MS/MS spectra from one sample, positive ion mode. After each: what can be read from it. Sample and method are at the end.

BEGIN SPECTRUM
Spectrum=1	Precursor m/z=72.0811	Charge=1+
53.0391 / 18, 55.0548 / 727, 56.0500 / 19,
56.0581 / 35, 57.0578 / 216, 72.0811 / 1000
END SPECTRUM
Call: Composition C4H10N+; not identified further. (p = 1.00). Retention 151 s.
Annotated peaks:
  m/z 55.0548 C4H7+ (NH3 lost)
  m/z 72.0811 C4H10N+ precursor

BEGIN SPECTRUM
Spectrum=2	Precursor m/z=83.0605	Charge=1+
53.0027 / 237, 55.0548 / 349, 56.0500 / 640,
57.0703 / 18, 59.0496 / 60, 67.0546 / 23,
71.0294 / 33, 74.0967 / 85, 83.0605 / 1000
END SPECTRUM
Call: Ion C4H7N2+, likely [M+H]+ of C4H6N2; structure open. Retention 151 s.

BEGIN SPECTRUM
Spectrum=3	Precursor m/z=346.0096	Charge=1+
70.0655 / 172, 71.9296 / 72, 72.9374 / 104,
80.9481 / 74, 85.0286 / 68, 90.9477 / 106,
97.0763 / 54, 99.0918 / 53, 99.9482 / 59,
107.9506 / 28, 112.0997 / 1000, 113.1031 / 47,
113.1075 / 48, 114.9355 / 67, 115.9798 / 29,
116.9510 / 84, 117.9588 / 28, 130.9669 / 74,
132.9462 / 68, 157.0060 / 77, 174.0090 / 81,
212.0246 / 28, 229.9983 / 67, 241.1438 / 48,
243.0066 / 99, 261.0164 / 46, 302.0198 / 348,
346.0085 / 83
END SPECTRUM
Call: Probably not a sample metabolite as such: iron adduct ion, FeC10H14N2O8+. (p = 0.67). Retention 152 s.

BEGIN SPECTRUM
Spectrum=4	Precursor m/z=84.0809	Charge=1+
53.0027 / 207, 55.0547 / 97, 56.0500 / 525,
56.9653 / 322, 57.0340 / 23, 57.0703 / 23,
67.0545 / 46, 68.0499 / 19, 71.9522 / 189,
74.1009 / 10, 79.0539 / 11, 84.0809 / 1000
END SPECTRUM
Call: Composition C5H10N+; not identified further. Retention 153 s.

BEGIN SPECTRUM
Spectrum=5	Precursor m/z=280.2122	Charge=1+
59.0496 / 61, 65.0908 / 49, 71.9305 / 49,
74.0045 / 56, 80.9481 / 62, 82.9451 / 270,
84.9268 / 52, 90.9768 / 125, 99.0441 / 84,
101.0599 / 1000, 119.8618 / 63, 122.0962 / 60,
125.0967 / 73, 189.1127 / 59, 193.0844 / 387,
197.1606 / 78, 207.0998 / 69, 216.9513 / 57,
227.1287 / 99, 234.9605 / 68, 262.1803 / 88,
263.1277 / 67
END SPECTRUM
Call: Ion formula probably C13H30NO5+. (p = 0.69). Retention 153 s.
Annotated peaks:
  m/z 59.0496 C3H7O+
  m/z 99.0441 C5H7O2+
  m/z 101.0599 C5H9O2+
  m/z 125.0967 C8H13O+
Candidates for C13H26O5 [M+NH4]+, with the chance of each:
  2-[2-(2-butoxyethoxy)ethoxy]ethyl propanoate, CCCCOCCOCCOCCOC(=O)CC 6%
  methyl 4-[2-(2-butoxyethoxy)ethoxy]butanoate, CCCCOCCOCCOCCCC(=O)OC 5%
  none of these 89%

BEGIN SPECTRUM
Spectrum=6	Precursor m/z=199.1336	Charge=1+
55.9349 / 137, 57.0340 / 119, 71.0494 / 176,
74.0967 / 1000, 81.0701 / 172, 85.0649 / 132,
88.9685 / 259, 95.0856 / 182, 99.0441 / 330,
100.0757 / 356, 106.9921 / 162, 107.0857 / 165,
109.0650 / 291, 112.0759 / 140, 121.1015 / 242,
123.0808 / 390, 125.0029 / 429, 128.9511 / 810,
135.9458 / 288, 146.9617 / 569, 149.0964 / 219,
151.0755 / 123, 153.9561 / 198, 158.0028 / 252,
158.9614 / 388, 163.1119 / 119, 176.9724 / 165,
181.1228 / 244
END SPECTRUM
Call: Ion formula probably C11H19O3+. Another ion of the same compound would help confirm this. Much of the strong signal is not assigned to this ion. Retention 153 s.

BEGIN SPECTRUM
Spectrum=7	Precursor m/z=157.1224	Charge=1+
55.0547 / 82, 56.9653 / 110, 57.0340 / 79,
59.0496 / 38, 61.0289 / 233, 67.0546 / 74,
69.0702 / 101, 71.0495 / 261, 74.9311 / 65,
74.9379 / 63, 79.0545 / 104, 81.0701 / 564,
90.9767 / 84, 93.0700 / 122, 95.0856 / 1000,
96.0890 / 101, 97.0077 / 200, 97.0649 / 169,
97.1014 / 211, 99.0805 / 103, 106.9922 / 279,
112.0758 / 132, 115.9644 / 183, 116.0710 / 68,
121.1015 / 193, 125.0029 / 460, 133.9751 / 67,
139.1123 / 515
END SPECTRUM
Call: Ion C9H17O2+, likely [M+H]+ of C9H16O2; structure open. (p = 0.84). Retention 154 s.
Annotated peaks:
  m/z 55.0547 C4H7+
  m/z 57.0340 C3H5O+
  m/z 61.0289 C2H5O2+ (C7H12 lost)
  m/z 67.0546 C5H7+ (C4H10O2 lost)
  m/z 69.0702 C5H9+ (C4H8O2 lost)
  m/z 71.0495 C4H7O+ (C5H10O lost)
  m/z 79.0545 C6H7+ (C3H10O2 lost)
  m/z 81.0701 C6H9+ (C3H8O2 lost)
  m/z 93.0700 C7H9+ (C2H8O2 lost)
  m/z 95.0856 C7H11+ (C2H6O2 lost)
  m/z 97.0649 C6H9O+ (C3H8O lost)
  m/z 97.1014 C7H13+ (C2H4O2 lost)
  m/z 99.0805 C6H11O+ (C3H6O lost)
  m/z 121.1015 C9H13+ (2 H2O lost)
  m/z 139.1123 C9H15O+ (H2O lost)

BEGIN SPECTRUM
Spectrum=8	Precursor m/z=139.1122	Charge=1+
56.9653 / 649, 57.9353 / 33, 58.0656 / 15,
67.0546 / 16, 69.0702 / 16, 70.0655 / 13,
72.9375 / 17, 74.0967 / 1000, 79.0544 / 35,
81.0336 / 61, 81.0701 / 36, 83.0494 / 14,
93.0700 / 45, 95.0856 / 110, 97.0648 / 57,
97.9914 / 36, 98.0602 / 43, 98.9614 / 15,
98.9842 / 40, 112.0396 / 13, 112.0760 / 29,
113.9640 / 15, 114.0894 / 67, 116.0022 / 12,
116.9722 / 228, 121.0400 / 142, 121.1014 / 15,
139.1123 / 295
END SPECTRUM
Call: Ion formula probably C9H15O+. Much of the strong signal is not assigned to this ion. Retention 155 s.

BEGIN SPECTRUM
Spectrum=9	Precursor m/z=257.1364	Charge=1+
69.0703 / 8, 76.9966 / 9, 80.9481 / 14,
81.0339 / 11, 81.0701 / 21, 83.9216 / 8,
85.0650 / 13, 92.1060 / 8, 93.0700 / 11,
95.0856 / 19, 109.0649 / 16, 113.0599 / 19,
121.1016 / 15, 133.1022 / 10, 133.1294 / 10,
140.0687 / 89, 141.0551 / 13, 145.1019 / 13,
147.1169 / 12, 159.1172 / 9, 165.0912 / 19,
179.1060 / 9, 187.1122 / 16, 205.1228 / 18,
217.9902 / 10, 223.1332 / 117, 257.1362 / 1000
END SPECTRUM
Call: Ion formula probably C11H22NaO5+. Another ion of the same compound would help confirm this. Retention 155 s.

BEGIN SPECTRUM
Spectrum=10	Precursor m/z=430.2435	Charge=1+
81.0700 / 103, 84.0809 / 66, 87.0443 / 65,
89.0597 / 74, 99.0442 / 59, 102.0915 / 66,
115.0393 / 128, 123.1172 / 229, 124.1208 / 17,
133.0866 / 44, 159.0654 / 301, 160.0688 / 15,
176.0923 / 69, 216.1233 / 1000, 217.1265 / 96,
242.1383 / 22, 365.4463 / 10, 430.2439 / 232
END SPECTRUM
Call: [M+H]+ of C21H35NO8, probably COC(=O)CCC(=O)OCCN1C(C)(C)CC(OC(=O)CCC(=O)OC)CC1(C)C. Likely class: Carboxylic acids and derivatives. (p = 0.78). Retention 155 s.
Annotated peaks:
  m/z 81.0700 C6H9+
  m/z 84.0809 C5H10N+ tetrahydropyridinium (piperidine type)
  m/z 87.0443 C4H7O2+ (*CCC(=O)OC)
  m/z 89.0597 C4H9O2+ (*CCC(=O)OC)
  m/z 99.0442 C5H7O2+
  m/z 102.0915 C5H12NO+
  m/z 115.0393 C5H7O3+ (*C(=O)CCC(=O)OC)
  m/z 123.1172 C9H15+
  m/z 133.0866 C6H13O3+
  m/z 159.0654 C7H11O4+ (*CCOC(=O)CCC(=O)OC)
  m/z 176.0923 C7H14NO4+
  m/z 216.1233 C10H18NO4+
  m/z 430.2439 C21H36NO8+ precursor
Candidates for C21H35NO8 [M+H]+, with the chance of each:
  COC(=O)CCC(=O)OCCN1C(C)(C)CC(OC(=O)CCC(=O)OC)CC1(C)C 78%
  none of these 22%

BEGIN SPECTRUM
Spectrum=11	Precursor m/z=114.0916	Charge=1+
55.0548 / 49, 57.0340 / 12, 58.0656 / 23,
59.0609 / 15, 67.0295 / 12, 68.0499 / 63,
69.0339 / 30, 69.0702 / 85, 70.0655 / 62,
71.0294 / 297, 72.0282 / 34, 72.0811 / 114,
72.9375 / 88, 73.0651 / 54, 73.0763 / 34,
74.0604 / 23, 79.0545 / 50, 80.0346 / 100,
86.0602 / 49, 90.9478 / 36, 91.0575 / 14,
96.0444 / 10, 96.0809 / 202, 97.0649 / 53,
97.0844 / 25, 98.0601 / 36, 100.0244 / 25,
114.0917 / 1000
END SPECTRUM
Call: Ion C6H12NO+, likely [M+H]+ of C6H11NO; structure open. (p = 0.76). Retention 156 s.
Annotated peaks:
  m/z 55.0548 C4H7+ (C2H5NO lost)
  m/z 57.0340 C3H5O+ (C3H7N lost)
  m/z 58.0656 C3H8N+ (C3H4O lost)
  m/z 68.0499 C4H6N+ (C2H6O lost)
  m/z 69.0339 C4H5O+ (C2H7N lost)
  m/z 69.0702 C5H9+ (CH3NO lost)
  m/z 70.0655 C4H8N+ (C2H4O lost)
  m/z 72.0811 C4H10N+ (C2H2O lost)
  m/z 73.0651 C4H9O+ (C2H3N lost)
  m/z 74.0604 C3H8NO+ (C3H4 lost)
  m/z 79.0545 C6H7+ (H2O + NH3 lost)
  m/z 86.0602 C4H8NO+ (C2H4 lost)
  m/z 96.0809 C6H10N+ (H2O lost)
  m/z 97.0649 C6H9O+ (NH3 lost)
  m/z 98.0601 C5H8NO+ (CH4 lost)
  m/z 114.0917 C6H12NO+ precursor

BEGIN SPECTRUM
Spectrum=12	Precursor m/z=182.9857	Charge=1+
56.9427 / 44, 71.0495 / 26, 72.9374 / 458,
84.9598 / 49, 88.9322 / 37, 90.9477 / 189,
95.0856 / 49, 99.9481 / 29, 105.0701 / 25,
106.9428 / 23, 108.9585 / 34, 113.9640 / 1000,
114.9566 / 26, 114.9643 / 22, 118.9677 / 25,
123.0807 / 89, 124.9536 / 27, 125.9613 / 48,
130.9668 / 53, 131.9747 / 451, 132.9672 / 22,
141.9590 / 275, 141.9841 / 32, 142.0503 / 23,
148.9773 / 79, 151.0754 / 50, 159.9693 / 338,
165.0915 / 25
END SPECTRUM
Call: Likely inorganic or metal-containing ion. (p = 0.80). Retention 156 s.

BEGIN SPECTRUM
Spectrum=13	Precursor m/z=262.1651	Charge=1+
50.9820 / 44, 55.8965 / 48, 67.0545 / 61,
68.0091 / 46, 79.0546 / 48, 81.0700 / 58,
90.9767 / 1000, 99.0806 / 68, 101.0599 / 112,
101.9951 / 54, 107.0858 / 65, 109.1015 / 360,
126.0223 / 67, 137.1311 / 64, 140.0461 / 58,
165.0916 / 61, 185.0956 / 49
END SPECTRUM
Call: Low-mass fragments fit 109.1015 C8H13+, 101.0599 C5H9O2+, 99.0806 C6H11O+, 81.0700 C6H9+, 67.0545 C5H7+. Formula: undetermined. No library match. Retention 158 s.

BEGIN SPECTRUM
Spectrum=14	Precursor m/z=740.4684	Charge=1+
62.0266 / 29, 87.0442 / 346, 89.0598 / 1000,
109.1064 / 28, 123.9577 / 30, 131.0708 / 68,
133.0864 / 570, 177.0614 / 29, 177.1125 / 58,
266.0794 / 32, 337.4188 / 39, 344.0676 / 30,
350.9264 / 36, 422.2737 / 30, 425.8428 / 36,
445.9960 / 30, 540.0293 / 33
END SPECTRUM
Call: [M+NH4]+ of C32H66O17, probably HO-PEG16-OH, OCCOCCOCCOCCOCCOCCOCCOCCOCCOCCOCCOCCOCCOCCOCCOCCO. (p = 0.82). Retention 158 s.
Annotated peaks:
  m/z 87.0442 C4H7O2+
  m/z 89.0598 C4H9O2+ (*CCOCCO)
  m/z 131.0708 C6H11O3+
  m/z 133.0864 C6H13O3+ (*CCOCCOCCO)
  m/z 177.1125 C8H17O4+ (*CCOCCOCCOCCO)
Candidates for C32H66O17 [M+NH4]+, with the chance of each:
  HO-PEG16-OH, OCCOCCOCCOCCOCCOCCOCCOCCOCCOCCOCCOCCOCCOCCOCCOCCO 82%
  none of these 18%

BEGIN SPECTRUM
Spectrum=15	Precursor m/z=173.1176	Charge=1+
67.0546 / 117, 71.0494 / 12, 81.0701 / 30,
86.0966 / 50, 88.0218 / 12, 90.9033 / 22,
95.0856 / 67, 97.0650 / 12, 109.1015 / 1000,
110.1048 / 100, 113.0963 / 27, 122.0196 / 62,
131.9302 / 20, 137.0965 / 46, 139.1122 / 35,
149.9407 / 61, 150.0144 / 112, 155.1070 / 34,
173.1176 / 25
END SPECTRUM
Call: Ion C9H17O3+, likely [M+H]+ of C9H16O3; structure open. (p = 0.86). Retention 159 s.
Annotated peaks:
  m/z 67.0546 C5H7+
  m/z 95.0856 C7H11+ (C2H6O3 lost)
  m/z 109.1015 C8H13+ (CH2O2 + H2O lost)
  m/z 137.0965 C9H13O+ (2 H2O lost)
  m/z 173.1176 C9H17O3+ precursor

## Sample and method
Organism or sample type: Mus musculus
Instrument: Q Exactive
Run details: material: blood plasma; time: 10 weeks
Title: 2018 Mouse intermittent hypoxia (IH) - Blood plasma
